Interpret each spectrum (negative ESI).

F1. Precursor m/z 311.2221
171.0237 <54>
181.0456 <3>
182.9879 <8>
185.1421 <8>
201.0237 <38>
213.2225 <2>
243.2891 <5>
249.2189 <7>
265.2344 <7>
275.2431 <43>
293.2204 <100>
Best ion formula, uncertain: C18H31O4-. Much of the strong signal is not assigned to this ion. Observed at 81.0 min. CE 35.

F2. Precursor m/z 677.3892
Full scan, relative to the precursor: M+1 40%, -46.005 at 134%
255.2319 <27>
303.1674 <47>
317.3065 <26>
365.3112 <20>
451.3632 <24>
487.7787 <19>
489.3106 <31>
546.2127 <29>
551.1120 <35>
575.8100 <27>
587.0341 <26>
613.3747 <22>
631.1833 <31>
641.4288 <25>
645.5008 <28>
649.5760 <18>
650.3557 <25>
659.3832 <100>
Best ion formula, uncertain: C37H57O11-. Much of the strong signal is not assigned to this ion. Observed at 80.4 min. CE 35.

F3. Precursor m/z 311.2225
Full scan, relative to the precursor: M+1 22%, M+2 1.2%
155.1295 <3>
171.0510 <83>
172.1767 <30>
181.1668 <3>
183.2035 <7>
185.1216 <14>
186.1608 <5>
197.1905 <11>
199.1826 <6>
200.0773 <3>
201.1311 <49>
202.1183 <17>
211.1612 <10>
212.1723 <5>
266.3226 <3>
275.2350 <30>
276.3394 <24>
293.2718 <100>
Best ion formula, uncertain: C18H31O4-. Much of the strong signal is not assigned to this ion. Observed at 80.2 min. CE 35.

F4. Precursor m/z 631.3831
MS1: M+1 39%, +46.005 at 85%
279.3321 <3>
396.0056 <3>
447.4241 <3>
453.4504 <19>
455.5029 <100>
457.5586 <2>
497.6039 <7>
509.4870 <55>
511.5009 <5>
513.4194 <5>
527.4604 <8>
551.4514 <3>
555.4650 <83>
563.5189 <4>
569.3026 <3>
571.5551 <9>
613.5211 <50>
Best ion formula, uncertain: C36H55O9-. This ion alone may not settle the call. Much of the strong signal is not assigned to this ion. Observed at 80.3 min. CE 35.

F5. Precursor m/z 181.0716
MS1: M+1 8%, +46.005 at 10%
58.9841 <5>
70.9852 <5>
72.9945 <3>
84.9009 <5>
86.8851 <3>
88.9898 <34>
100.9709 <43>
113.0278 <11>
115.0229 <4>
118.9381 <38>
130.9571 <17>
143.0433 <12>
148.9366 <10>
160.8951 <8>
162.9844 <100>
Best ion formula, uncertain: C6H13O6-. Much of the strong signal is not assigned to this ion. Observed at 80.6 min. CE 35.

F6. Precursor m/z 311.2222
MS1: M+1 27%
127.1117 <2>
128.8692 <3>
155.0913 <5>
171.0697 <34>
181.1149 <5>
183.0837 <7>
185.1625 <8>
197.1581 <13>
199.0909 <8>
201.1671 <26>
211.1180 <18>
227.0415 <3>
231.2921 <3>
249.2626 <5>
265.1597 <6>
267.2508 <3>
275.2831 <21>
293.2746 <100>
Best ion formula, uncertain: C18H31O4-. Much of the strong signal is not assigned to this ion. Observed at 80.0 min. CE 35.

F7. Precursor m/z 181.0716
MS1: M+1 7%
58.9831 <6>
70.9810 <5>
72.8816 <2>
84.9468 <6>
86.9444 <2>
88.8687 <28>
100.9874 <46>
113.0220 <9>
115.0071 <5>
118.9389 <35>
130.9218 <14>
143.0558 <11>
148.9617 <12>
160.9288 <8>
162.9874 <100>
Best ion formula, uncertain: C6H13O6-. Much of the strong signal is not assigned to this ion. Observed at 81.1 min. CE 35.

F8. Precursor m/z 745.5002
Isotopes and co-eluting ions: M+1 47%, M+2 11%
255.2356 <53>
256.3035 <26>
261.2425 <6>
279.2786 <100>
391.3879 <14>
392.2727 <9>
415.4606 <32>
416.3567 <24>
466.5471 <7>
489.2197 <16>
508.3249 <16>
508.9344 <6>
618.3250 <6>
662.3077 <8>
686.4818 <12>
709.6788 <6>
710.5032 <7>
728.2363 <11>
Best ion formula, uncertain: C40H74O10P-. A better scan would help confirm this. Much of the strong signal is not assigned to this ion. Observed at 80.0 min. CE 35.

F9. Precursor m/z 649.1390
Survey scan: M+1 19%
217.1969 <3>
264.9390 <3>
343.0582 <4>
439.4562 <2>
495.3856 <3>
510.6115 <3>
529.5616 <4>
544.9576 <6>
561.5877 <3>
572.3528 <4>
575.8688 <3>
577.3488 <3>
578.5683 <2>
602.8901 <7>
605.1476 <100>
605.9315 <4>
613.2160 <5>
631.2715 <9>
Candidate ion formulas, none certain: C22H34O20P- 0.43. Mass differences fit CO2 to 605.1476. Observed at 81.4 min. CE 35.

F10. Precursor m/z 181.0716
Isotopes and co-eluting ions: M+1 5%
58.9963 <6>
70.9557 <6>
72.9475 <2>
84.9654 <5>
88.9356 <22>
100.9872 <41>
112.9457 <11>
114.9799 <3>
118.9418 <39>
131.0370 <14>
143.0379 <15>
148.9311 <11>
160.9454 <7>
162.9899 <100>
Best ion formula, uncertain: C6H13O6-. Much of the strong signal is not assigned to this ion. Observed at 80.0 min. CE 35.

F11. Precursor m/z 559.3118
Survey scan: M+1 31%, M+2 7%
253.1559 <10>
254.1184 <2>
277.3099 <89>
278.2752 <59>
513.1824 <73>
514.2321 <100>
Best ion formula, uncertain: C28H47O11-. Much of the strong signal is not assigned to this ion. Observed at 80.4 min. CE 35.

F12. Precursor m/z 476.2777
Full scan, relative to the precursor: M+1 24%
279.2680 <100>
Best ion formula, uncertain: C23H43NO7P-. Observed at 80.2 min. CE 35.

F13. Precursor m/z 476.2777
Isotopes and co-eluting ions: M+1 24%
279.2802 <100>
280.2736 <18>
The ion is C23H43NO7P-. A better scan would help confirm this. Observed at 80.2 min. CE 35.

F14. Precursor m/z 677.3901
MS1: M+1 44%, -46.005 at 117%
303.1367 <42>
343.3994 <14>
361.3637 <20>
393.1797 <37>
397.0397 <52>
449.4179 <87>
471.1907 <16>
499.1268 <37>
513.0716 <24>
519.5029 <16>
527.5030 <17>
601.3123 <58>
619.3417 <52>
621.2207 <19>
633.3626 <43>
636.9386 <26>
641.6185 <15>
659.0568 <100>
Best ion formula, uncertain: C37H57O11-. A better scan would help confirm this. Much of the strong signal is not assigned to this ion. Observed at 80.5 min. CE 35.

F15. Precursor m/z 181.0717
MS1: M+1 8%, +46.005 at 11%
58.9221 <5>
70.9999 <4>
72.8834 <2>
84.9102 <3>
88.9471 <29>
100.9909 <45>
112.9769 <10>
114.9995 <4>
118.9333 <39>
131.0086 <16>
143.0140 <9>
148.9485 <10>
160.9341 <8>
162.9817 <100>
Best ion formula, uncertain: C6H13O6-. Much of the strong signal is not assigned to this ion. Observed at 80.5 min. CE 35.

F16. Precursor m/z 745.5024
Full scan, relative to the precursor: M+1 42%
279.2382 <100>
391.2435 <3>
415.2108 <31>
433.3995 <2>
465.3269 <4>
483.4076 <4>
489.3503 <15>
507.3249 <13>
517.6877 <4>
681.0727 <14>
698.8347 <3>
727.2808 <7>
Best ion formula, uncertain: C40H74O10P-. Much of the strong signal is not assigned to this ion. Observed at 80.7 min. CE 35.

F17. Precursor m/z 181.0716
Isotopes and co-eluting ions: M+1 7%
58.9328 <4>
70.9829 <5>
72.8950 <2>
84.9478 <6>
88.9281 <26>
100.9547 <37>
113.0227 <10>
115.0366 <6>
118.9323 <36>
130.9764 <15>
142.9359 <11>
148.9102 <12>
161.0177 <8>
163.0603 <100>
[M-H]- of C6H14O6; a weak lead is Mannitol, OCC(O)C(O)C(O)C(O)CO or something close to it. Much of the strong signal is not assigned to this ion. Observed at 81.4 min. CE 35.

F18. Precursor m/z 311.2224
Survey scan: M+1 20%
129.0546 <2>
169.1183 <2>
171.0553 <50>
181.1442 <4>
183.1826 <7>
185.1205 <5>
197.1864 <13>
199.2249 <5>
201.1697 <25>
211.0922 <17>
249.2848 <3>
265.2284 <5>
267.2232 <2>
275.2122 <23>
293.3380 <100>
Best ion formula, uncertain: C18H31O4-. Much of the strong signal is not assigned to this ion. Observed at 80.1 min. CE 35.

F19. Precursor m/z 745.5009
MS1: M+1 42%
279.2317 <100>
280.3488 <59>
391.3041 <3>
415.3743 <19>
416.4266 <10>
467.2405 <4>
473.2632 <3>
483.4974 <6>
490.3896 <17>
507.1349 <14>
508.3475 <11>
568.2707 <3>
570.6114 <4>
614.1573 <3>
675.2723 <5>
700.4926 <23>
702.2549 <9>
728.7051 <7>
Best ion formula, uncertain: C40H74O10P-. Observed at 80.0 min. CE 35.

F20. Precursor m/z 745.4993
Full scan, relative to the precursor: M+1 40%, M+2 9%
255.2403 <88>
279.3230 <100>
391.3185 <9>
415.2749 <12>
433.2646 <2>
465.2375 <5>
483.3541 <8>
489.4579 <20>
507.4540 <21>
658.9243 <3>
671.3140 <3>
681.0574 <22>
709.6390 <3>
Best ion formula, uncertain: C40H74O10P-. A better scan would help confirm this. Much of the strong signal is not assigned to this ion. Observed at 80.1 min. CE 35.

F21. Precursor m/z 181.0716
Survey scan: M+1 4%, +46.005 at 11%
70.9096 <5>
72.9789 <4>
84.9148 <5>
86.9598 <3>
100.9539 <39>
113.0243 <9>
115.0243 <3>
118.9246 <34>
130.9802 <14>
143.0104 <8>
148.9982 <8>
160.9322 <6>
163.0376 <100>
Best ion formula, uncertain: C6H13O6-. Much of the strong signal is not assigned to this ion. Observed at 80.0 min. CE 35.

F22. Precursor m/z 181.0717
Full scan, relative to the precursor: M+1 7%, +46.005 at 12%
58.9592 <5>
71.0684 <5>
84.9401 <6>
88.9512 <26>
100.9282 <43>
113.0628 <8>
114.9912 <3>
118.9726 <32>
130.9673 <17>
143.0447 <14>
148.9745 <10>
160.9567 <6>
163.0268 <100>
Best ion formula, uncertain: C6H13O6-. Much of the strong signal is not assigned to this ion. Observed at 81.0 min. CE 35.

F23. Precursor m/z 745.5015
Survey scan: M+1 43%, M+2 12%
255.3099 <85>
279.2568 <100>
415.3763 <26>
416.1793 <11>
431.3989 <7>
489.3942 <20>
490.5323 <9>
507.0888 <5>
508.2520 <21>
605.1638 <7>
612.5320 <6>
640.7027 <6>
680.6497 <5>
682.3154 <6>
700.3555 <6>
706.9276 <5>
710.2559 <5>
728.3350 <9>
Best ion formula, uncertain: C40H74O10P-. A better scan would help confirm this. Much of the strong signal is not assigned to this ion. Observed at 81.0 min. CE 35.

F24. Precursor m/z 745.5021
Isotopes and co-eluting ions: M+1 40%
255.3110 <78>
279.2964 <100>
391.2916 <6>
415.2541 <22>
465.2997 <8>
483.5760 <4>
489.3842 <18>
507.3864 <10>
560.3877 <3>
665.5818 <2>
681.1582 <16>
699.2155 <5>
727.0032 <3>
Best ion formula, uncertain: C40H74O10P-. Much of the strong signal is not assigned to this ion. Observed at 80.8 min. CE 35.

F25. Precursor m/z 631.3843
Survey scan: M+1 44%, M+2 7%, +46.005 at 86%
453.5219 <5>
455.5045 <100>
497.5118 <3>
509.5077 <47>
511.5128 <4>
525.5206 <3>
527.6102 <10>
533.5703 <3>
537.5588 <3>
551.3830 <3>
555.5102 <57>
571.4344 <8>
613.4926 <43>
Best ion formula, uncertain: C36H55O9-. This ion alone may not settle the call. Much of the strong signal is not assigned to this ion. Observed at 80.5 min. CE 35.

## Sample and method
Listed for the study as a whole: Petroselinum crispum, blank sample
MS platform: LTQ-FT (Thermo Fisher Scientific)
Sample metadata: tissue: shoot; organism: Petroselinum crispum; treatment: cultivation shelf grown
Title: LC-MS analysis of parsley
Repository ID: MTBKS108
